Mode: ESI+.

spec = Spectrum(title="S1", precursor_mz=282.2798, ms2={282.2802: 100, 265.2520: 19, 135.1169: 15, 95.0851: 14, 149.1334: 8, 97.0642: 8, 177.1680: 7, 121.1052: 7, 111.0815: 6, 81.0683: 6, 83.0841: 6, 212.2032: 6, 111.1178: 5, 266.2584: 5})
Ion formula C18H36NO+; adduct and structure open. It comes off at 10.1 min.

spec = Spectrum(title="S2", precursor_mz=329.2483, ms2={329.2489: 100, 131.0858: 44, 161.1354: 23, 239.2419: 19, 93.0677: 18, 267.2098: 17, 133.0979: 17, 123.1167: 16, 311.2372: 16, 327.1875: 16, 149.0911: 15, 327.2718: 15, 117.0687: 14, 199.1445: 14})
Ion formula C22H33O2+; adduct and structure open. It comes off at 10.1 min.

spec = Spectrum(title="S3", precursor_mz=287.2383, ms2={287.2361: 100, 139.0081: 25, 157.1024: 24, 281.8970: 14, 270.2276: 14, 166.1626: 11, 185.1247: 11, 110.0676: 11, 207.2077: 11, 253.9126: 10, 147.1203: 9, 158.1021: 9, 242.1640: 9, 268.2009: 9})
Ion formula C20H31O+; adduct and structure open. This scan alone may not settle the call. It comes off at 10.2 min.

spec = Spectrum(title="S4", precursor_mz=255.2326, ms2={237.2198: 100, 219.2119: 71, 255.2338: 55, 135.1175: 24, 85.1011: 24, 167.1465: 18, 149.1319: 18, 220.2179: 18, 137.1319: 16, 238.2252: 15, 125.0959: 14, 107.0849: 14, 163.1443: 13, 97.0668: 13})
Ion formula C16H31O2+; adduct and structure open. This scan alone may not settle the call. It comes off at 10.0 min.

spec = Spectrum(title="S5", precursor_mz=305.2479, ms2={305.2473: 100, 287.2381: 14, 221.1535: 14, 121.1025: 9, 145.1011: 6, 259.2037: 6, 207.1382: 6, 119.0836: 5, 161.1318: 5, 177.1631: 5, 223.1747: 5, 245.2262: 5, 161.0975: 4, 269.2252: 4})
Tentatively the lipid FA 20:4 (C20H32O2, [M+H]+). It comes off at 10.2 min.

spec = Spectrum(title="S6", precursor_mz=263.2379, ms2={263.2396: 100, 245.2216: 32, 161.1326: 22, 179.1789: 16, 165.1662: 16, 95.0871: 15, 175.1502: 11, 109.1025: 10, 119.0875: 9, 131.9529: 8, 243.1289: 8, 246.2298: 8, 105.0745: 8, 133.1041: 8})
Fragments with one fitting formula: 161.1326 C12H17+. Formula: undetermined. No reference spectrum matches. It comes off at 10.2 min.

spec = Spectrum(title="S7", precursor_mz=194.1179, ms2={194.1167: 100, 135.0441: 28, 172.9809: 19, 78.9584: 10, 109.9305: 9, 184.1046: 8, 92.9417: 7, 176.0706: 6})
Tentative composition C11H16NO2+. It comes off at 10.0 min.

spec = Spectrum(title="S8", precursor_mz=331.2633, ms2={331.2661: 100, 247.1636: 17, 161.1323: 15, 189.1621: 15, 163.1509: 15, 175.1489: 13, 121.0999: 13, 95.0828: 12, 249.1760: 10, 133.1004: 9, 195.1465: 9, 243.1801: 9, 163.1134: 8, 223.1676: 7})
Fragments with one fitting formula: 161.1323 C12H17+. Formula: undetermined. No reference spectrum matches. It comes off at 10.3 min.

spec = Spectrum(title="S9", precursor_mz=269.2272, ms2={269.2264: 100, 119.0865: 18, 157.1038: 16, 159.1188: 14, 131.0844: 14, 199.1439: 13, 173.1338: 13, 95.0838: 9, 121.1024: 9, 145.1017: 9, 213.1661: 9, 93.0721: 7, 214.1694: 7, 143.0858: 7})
Ion formula C20H29+; adduct and structure open. It comes off at 10.1 min.

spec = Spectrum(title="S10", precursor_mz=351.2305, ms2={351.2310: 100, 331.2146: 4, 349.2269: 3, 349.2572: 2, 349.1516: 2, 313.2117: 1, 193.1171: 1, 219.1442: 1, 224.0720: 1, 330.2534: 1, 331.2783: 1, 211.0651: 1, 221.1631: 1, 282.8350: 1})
Ion formula C22H32NaO2+; adduct and structure open. Another ion of the same compound would help confirm this. It comes off at 10.1 min.

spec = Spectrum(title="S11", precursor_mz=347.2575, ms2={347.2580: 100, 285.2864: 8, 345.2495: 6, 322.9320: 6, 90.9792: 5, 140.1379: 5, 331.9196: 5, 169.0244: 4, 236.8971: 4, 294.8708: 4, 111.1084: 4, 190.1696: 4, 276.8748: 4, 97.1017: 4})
Tentative composition C20H36NaO3+. Another ion of the same compound would help confirm this. It comes off at 9.9 min.

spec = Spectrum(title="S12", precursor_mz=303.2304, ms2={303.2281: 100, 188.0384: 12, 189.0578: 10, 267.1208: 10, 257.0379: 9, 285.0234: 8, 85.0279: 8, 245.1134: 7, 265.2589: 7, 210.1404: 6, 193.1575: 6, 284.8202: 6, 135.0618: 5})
Tentative composition C18H32NaO2+. This scan alone may not settle the call. It comes off at 10.3 min.

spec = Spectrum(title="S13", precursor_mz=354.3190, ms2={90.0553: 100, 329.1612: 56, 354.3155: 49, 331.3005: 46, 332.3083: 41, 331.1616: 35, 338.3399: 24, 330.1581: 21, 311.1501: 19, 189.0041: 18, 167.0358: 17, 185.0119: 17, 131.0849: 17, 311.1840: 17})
Fragments with one fitting formula: 131.0849 C10H11+, 90.0553 C3H8NO2+. Formula: undetermined. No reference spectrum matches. It comes off at 10.0 min.

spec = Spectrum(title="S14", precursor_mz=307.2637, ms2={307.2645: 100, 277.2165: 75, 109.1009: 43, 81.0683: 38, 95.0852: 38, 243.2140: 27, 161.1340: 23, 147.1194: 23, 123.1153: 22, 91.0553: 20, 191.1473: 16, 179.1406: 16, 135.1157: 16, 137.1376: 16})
Ion formula C20H35O2+; adduct and structure open. This scan alone may not settle the call. It comes off at 9.9 min.

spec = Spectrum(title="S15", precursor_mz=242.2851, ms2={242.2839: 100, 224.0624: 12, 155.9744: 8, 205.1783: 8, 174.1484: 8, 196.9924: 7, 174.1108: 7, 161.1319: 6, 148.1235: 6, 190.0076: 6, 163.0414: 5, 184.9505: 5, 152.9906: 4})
Ion formula C16H36N+; adduct and structure open. It comes off at 10.0 min.

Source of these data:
Organism or sample type: Mus musculus
MS platform: Bruker impact HD (Q-TOF)
Preparation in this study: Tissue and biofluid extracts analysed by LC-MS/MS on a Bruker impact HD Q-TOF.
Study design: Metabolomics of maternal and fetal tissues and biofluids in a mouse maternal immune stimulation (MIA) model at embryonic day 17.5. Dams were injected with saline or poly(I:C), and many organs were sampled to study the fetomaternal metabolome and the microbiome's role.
This injection: time: embryonic day 17.5; material: maternal liver; treatment: saline (vehicle control)
Study: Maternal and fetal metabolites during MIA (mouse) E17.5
